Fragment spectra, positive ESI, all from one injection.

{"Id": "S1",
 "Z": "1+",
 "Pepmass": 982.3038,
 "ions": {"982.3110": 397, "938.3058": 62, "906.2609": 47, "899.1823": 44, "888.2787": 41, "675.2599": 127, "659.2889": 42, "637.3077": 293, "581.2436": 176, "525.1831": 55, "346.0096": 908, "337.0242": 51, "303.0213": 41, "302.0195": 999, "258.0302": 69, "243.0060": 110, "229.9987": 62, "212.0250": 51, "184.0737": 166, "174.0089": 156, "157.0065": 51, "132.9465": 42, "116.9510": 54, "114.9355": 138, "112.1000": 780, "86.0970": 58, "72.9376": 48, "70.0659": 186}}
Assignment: By mass alone: 86.0970 C5H12N+, 70.0659 C4H8N+. Often a marker: 70.0659 (proline immonium); isomers are possible. It comes off at 1.8 min.

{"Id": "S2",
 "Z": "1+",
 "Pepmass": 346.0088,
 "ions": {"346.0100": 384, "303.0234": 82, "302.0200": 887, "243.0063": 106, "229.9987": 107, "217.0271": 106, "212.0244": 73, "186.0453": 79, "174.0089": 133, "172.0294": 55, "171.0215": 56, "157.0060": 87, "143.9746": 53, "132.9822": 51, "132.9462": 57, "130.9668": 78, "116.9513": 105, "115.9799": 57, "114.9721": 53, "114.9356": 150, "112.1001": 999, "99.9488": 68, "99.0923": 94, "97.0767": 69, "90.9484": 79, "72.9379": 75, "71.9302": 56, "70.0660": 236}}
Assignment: Probably not a sample metabolite as such: iron adduct ion, FeC10H14N2O8+. This scan alone may not settle the call. Estimated probability 0.65. It comes off at 1.8 min.

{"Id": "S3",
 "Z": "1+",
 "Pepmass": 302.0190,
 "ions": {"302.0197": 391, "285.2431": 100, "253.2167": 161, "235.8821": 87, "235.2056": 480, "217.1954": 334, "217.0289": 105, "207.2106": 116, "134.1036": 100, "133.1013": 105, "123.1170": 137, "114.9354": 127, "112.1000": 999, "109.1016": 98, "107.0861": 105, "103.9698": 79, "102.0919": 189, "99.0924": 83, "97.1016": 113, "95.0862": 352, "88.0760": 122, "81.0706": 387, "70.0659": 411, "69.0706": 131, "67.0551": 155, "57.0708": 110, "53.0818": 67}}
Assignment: By mass alone: 99.0924 C5H11N2+, 97.1016 C7H13+, 95.0862 C7H11+, 88.0760 C4H10NO+, 81.0706 C6H9+, 70.0659 C4H8N+, 69.0706 C5H9+, 67.0551 C5H7+, 57.0708 C4H9+. Often a marker: 70.0659 (proline immonium); isomers are possible. It comes off at 1.7 min.

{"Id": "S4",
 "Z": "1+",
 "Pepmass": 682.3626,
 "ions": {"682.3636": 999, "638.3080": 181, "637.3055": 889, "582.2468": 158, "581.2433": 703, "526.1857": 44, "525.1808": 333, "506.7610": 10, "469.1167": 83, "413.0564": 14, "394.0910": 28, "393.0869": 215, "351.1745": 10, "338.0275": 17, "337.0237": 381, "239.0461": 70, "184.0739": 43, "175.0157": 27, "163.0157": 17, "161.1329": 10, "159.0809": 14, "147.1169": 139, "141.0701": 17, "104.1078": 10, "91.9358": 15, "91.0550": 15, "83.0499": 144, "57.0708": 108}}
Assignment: Neutral losses: C2H7N to 637.3055. By mass alone: 147.1169 C11H15+, 83.0499 C5H7O+, 57.0708 C4H9+. It comes off at 1.7 min.

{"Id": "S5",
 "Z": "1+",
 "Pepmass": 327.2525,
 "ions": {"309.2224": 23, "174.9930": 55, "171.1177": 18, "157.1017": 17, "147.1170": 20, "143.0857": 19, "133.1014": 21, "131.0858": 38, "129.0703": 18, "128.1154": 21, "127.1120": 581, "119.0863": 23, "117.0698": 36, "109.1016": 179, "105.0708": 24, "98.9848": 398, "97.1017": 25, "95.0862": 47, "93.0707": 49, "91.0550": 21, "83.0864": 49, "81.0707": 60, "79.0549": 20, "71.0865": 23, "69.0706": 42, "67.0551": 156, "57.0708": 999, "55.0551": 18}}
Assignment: By mass alone: 109.1016 C8H13+, 81.0707 C6H9+, 67.0551 C5H7+, 57.0708 C4H9+. It comes off at 1.7 min.

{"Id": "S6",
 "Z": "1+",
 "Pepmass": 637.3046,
 "ions": {"637.3057": [999, "C33H51O8P2+ (precursor)"], "582.2469": 160, "581.2432": [916, "C29H43O8P2+ (loss of C4H8)"], "526.1843": 84, "525.1809": [556, "C25H35O8P2+"], "469.1181": [165, "C21H27O8P2+"], "413.0547": 30, "394.0906": 31, "393.0864": [373, "C15H23O8P2+"], "338.0267": 40, "337.0237": 754, "295.1097": 29, "239.0469": 120, "227.0466": [54, "C10H12O4P+"], "184.0733": 57, "175.0154": [55, "C6H8O4P+"], "169.0763": 52, "163.0156": [59, "C5H8O4P+"], "161.1325": 25, "159.0803": 32, "151.0158": [39, "C4H8O4P+"], "148.1202": 25, "147.1169": [339, "C11H15+"], "141.0701": [64, "C11H9+"], "133.1018": 29, "91.0548": [57, "C7H7+"], "83.0498": [361, "C5H7O+"], "57.0708": [228, "C4H9+"]}}
Assignment: Tentative composition C33H51O8P2+. Estimated probability 0.77. It comes off at 1.7 min.

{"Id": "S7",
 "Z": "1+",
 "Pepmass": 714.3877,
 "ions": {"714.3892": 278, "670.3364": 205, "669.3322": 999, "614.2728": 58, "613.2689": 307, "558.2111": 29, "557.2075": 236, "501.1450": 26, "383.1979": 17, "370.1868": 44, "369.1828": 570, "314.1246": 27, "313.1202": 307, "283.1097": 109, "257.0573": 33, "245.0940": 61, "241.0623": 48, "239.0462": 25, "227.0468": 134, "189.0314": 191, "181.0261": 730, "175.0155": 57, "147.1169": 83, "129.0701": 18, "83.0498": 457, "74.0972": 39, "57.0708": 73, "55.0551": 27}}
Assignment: Neutral losses: C2H7N to 669.3322. By mass alone: 147.1169 C11H15+, 83.0498 C5H7O+, 57.0708 C4H9+. It comes off at 1.8 min.

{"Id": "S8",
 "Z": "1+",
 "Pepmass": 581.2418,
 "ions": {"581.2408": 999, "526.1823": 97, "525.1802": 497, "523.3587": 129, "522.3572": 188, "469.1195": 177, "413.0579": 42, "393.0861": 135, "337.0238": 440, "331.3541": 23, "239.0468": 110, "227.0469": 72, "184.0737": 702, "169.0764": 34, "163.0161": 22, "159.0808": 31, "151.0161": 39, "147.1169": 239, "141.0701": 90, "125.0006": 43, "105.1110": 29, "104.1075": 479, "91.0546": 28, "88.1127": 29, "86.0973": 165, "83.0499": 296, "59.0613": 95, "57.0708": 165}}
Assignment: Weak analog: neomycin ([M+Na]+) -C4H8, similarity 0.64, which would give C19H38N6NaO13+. Neutral losses: C4H8 to 525.1802. By mass alone: 147.1169 C11H15+, 141.0701 C11H9+, 104.1075 C5H14NO+, 86.0973 C5H12N+, 83.0499 C5H7O+, 59.0613 C2H7N2+, 57.0708 C4H9+. Often a marker: 104.1075 (choline); isomers are possible. It comes off at 1.8 min.

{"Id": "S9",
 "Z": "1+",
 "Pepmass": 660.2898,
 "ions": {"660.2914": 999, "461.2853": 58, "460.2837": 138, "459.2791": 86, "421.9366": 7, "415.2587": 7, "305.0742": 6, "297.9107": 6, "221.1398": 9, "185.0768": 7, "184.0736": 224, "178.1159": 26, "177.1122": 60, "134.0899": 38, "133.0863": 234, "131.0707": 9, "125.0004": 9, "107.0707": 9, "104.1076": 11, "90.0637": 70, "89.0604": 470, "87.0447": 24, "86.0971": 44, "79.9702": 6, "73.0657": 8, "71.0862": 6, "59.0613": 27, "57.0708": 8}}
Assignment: By mass alone: 89.0604 C4H9O2+, 87.0447 C4H7O2+, 86.0971 C5H12N+, 59.0613 C2H7N2+. Often a marker: 89.0604 (polyethylene glycol unit); isomers are possible. It comes off at 1.7 min.

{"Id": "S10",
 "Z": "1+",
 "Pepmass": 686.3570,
 "ions": {"670.3353": 215, "669.3320": [999, "C34H55O9P2+ (loss of NH3)"], "614.2715": 44, "613.2691": [255, "C30H47O9P2+ (loss of C4H11N)"], "558.2099": 29, "557.2070": [169, "C26H39O9P2+"], "370.1861": 54, "369.1828": [477, "C19H30O5P+"], "314.1230": 23, "313.1200": [258, "C15H22O5P+"], "283.1099": [85, "C14H20O4P+"], "257.0573": 28, "245.0937": [54, "C11H18O4P+"], "241.0624": 39, "239.0468": 16, "227.0469": [132, "C10H12O4P+"], "189.0312": [168, "C7H10O4P+"], "184.0734": 16, "182.0287": 17, "181.0261": [599, "C5H10O5P+"], "175.0154": [48, "C6H8O4P+"], "147.1169": [74, "C11H15+"], "147.0805": 17, "129.0704": 24, "83.0498": [379, "C5H7O+"], "73.0476": 18, "57.0708": [57, "C4H9+"], "55.0551": 24}}
Assignment: Ion C34H58NO9P2+, likely [M+NH4]+ of C34H54O9P2; structure open. Estimated probability 0.80. It comes off at 1.8 min.

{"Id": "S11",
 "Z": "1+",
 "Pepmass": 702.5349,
 "ions": {"702.5362": [353, "C35H76NO12+ (precursor)"], "686.5163": 16, "685.5059": 21, "661.2953": 226, "660.2913": 253, "520.5615": 11, "513.5057": 12, "504.3129": 55, "503.3069": [302, "C22H47O12+"], "459.2841": 13, "322.2743": 10, "239.1506": 11, "221.1389": 39, "184.0732": 73, "177.1119": [128, "C8H17O4+"], "133.0862": [479, "C6H13O3+"], "131.0704": 12, "125.0007": 10, "115.0569": 47, "104.1076": 10, "90.0641": 16, "89.0604": [999, "C4H9O2+"], "87.0447": [80, "C4H7O2+"], "85.1021": 22, "73.0658": 18, "71.0865": [42, "C5H11+"], "59.0614": 12, "57.0708": [41, "C4H9+"]}}
Assignment: Ion C35H76NO12+, likely [M+NH4]+ of C35H72O12; structure open. Likely class: Organooxygen compounds. This scan alone may not settle the call. Estimated probability 0.80. It comes off at 1.7 min.
Possible structures for C35H72O12 [M+NH4]+ (probability): 0.41 CCCCCCCCCCCCCOCCOCCOCCOCCOCCOCCOCCOCCOCCOCCOCCO; 0.03 CC(C)CCCCCCCCCCOCCOCCOCCOCCOCCOCCOCCOCCOCCOCCOCCO; 0.56 other

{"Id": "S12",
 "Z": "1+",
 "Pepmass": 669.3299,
 "ions": {"669.3325": [999, "C34H55O9P2+ (precursor)"], "614.2718": 35, "613.2692": [243, "C30H47O9P2+ (loss of C4H8)"], "558.2108": 23, "557.2081": [156, "C26H39O9P2+"], "501.1472": [32, "C22H31O9P2+"], "370.1870": 50, "369.1828": [475, "C19H30O5P+"], "314.1244": 30, "313.1205": [315, "C15H22O5P+"], "283.1097": [89, "C14H20O4P+"], "257.0584": [34, "C11H14O5P+"], "245.0937": [69, "C11H18O4P+"], "241.0630": [45, "C11H14O4P+"], "239.0478": 11, "227.0468": [136, "C10H12O4P+"], "189.0313": [211, "C7H10O4P+"], "182.0302": 23, "181.0262": [719, "C5H10O5P+"], "175.0159": [56, "C6H8O4P+"], "147.1170": [96, "C11H15+"], "129.0703": 28, "98.9846": 11, "91.9297": 13, "91.0551": 12, "83.0499": [443, "C5H7O+"], "57.0707": [95, "C4H9+"], "55.0551": [31, "C4H7+"]}}
Assignment: Ion C34H55O9P2+, likely [M+H]+ of C34H54O9P2; structure open. Estimated probability 0.84. It comes off at 1.9 min.
Possible structures for C34H54O9P2 [M+H]+ (probability): 0.19 COP(=O)(OCC1(CO)COP(=O)(Oc2ccc(C(C)(C)C)cc2C(C)(C)C)OC1)Oc1ccc(C(C)(C)C)cc1C(C)(C)C (in silico); 0.81 other

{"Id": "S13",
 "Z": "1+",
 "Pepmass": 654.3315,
 "ions": {"638.3090": 195, "637.3057": [999, "C33H51O8P2+ (loss of NH3)"], "582.2466": 100, "581.2432": [600, "C29H43O8P2+ (loss of C4H11N)"], "526.1847": 44, "525.1810": [309, "C25H35O8P2+"], "469.1179": [91, "C21H27O8P2+"], "413.0559": 21, "394.0900": 15, "393.0864": [201, "C15H23O8P2+"], "338.0278": 28, "337.0237": 493, "295.1100": 14, "260.9921": 16, "239.0468": 69, "227.0471": 33, "175.0153": 32, "169.0761": 21, "163.0155": 36, "161.1325": 16, "159.0806": 17, "151.0155": 19, "147.1170": [200, "C11H15+"], "141.0701": 35, "133.1017": 16, "91.0549": 31, "83.0499": [165, "C5H7O+"], "57.0708": [147, "C4H9+"]}}
Assignment: Tentatively CC(C)(C)c1ccc(OP2(=O)OCC3(CO2)COP(=O)(Oc2ccc(C(C)(C)C)cc2C(C)(C)C)OC3)c(C(C)(C)C)c1 (C33H50O8P2, [M+NH4]+). Likely class: Organic phosphoric acids and derivatives. Estimated probability 0.64. It comes off at 1.7 min.
Possible structures for C33H50O8P2 [M+NH4]+ (probability): 0.64 CC(C)(C)c1ccc(OP2(=O)OCC3(CO2)COP(=O)(Oc2ccc(C(C)(C)C)cc2C(C)(C)C)OC3)c(C(C)(C)C)c1; 0.36 other

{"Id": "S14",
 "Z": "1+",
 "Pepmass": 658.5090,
 "ions": {"658.5107": [353, "C33H72NO11+ (precursor)"], "641.4844": 29, "641.3182": 110, "640.3174": 180, "622.4359": 15, "617.1806": 27, "585.2584": 58, "584.2518": 140, "571.8441": 16, "528.1897": 27, "460.2835": 28, "459.2808": [468, "C20H43O11+"], "453.4360": 15, "394.0923": 17, "339.0291": 63, "338.0284": 31, "280.1079": 15, "177.1126": [168, "C8H17O4+"], "147.1177": 26, "134.0899": 18, "133.0862": [479, "C6H13O3+"], "115.0563": 16, "91.0547": 15, "89.0604": [999, "C4H9O2+"], "87.0449": [97, "C4H7O2+"], "83.0499": 28, "73.0659": 15, "57.0706": 32}}
Assignment: Ion C33H72NO11+, likely [M+NH4]+ of C33H68O11; structure open. Likely class: Organooxygen compounds. Estimated probability 0.75. It comes off at 1.7 min.
Possible structures for C33H68O11 [M+NH4]+ (probability): 0.22 C13-Alcohol-10-ethoxylate, CCCCCCCCCCCCCOCCOCCOCCOCCOCCOCCOCCOCCOCCOCCO; 0.20 CCCCCCCCCCCC(C)OCCOCCOCCOCCOCCOCCOCCOCCOCCOCCO; 0.05 CC(C)CCCCCCCCCCOCCOCCOCCOCCOCCOCCOCCOCCOCCOCCO; 0.53 other

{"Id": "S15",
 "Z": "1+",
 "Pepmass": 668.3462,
 "ions": {"668.3467": [371, "C34H56NO8P2+ (precursor)"], "638.3082": 247, "637.3062": [999, "C33H51O8P2+ (loss of CH5N)"], "582.2473": 122, "581.2434": [703, "C29H43O8P2+ (loss of C5H13N)"], "525.1815": [290, "C25H35O8P2+"], "490.4153": 25, "469.1182": [45, "C21H27O8P2+"], "393.0877": [182, "C15H23O8P2+"], "337.0238": [435, "C11H15O8P2+"], "286.1307": 25, "281.2491": 33, "239.0472": 39, "234.0958": 23, "219.1748": 33, "213.0405": 26, "193.8148": 23, "186.0787": 29, "185.0770": 91, "184.0736": [579, "C5H15NO4P+"], "151.0165": 21, "147.1169": [175, "C11H15+"], "123.8495": 24, "89.0175": 21, "86.0973": 34, "83.0497": [149, "C5H7O+"], "59.0613": 23, "57.0707": [143, "C4H9+"]}}
Assignment: Tentative composition C34H56NO8P2+. Another ion of the same compound would help confirm this. Estimated probability 0.55. It comes off at 1.7 min.

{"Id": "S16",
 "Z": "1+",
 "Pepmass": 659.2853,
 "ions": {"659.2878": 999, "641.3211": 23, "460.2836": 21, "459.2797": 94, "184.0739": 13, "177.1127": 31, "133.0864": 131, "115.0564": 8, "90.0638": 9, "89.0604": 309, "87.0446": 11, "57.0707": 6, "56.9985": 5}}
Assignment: Tentatively CC(C)(C)c1ccc(OP2(=O)OCC3(CO2)COP(=O)(Oc2ccc(C(C)(C)C)cc2C(C)(C)C)OC3)c(C(C)(C)C)c1 (C33H50O8P2, [M+Na]+). Another ion of the same compound would help confirm this. Estimated probability 0.60. It comes off at 1.7 min.

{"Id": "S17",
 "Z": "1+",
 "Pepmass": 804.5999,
 "ions": {"804.6064": [200, "C40H86NO14+ (precursor)"], "745.1451": 29, "592.3591": [58, "C25H54NO14+"], "591.3593": [223, "C26H55O14+"], "334.0768": 32, "184.0736": [173, "C9H12O4+•"], "177.1124": [128, "C8H17O4+"], "168.1747": [53, "C11H22N+"], "133.0860": [343, "C6H13O3+"], "104.8804": 29, "95.9610": 25, "95.0169": 29, "89.0604": [999, "C4H9O2+"], "87.0447": [137, "C4H7O2+"], "74.0974": 40, "70.8771": 26, "59.0612": 135, "59.0502": 33}}
Assignment: Tentative composition C40H86NO14+. This scan alone may not settle the call. Estimated probability 0.63. It comes off at 1.8 min.
Possible structures for C40H82O14 [M+NH4]+ (probability): 0.28 CCCCCCCCCCCCCCOCCOCCOCCOCCOCCOCCOCCOCCOCCOCCOCCOCCOCCO; 0.72 other

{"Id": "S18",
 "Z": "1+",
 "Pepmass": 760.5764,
 "ions": {"760.5768": [344, "C38H82NO13+ (precursor)"], "743.5588": 15, "703.1815": 13, "692.3195": 13, "548.3342": 64, "547.3323": [367, "C24H51O13+"], "505.1088": 16, "359.0299": 16, "301.0606": 21, "300.0644": 19, "299.0623": [61, "C9H15O11+"], "239.0958": 14, "221.1385": 24, "184.0736": [105, "C9H12O4+•"], "177.1124": [135, "C8H17O4+"], "175.0962": 13, "167.0558": [44, "C5H11O6+"], "133.0863": [422, "C6H13O3+"], "131.0708": 19, "115.0565": 16, "91.0579": 59, "90.0635": 16, "89.1161": 100, "89.0604": [999, "C4H9O2+"], "88.1127": 293, "87.0446": [117, "C4H7O2+"], "86.0970": 20, "73.0475": 48}}
Assignment: Tentative composition C38H82NO13+. Likely class: Organooxygen compounds. This scan alone may not settle the call. Estimated probability 0.76. It comes off at 1.9 min.

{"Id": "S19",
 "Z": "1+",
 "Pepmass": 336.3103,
 "ions": {"320.2890": 86, "319.2839": [493, "C18H39O4+ (loss of NH3)"], "317.0575": 35, "301.2879": 20, "152.1001": 34, "151.0966": [834, "C6H15O4+"], "135.1176": 15, "133.0862": 216, "123.1170": 15, "121.1011": 16, "109.1017": 33, "107.0707": 34, "97.1017": [65, "C7H13+"], "95.0862": [75, "C7H11+"], "93.0704": 16, "89.0604": 999, "85.1019": [167, "C6H13+"], "83.0862": [72, "C6H11+"], "81.0706": [95, "C6H9+"], "79.0548": 15, "73.0654": 24, "71.0863": [285, "C5H11+"], "69.0707": [93, "C5H9+"], "67.0550": 26, "60.0451": 18, "59.0612": 246, "57.0707": [272, "C4H9+"], "55.0552": 15}}
Assignment: [M+NH4]+ of C18H38O4; probably Triethylene Glycol Monododecyl Ether, CCCCCCCCCCCCOCCOCCOCCO or a near isomer. Likely class: Organooxygen compounds. Estimated probability 0.78. It comes off at 1.8 min.
Possible structures for C18H38O4 [M+NH4]+ (probability): 0.78 Triethylene Glycol Monododecyl Ether, CCCCCCCCCCCCOCCOCCOCCO; 0.03 2-[2-[2-(10-methylundecoxy)ethoxy]ethoxy]ethanol, CC(C)CCCCCCCCCOCCOCCOCCO; 0.19 other

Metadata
Run type: pooled QC
Data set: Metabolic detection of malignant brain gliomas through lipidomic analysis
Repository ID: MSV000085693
